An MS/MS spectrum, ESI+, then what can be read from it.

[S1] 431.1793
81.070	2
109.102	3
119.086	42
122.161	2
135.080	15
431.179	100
Fragments with one fitting formula: 119.086 C9H11+, 81.070 C6H9+. Formula candidates: C26H27N2O2S+ 0.15. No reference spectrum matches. It comes off at 339 s.

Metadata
Organism or sample type: Homo sapiens
Instrument: Q Exactive
Sample metadata: time: day 3; material: oral cavity swab; method: C18 reverse phase, positive ESI, Q Exactive; extract: ethanol-water (9:1)
Tags: SEED, untargeted metabolomics, fecal
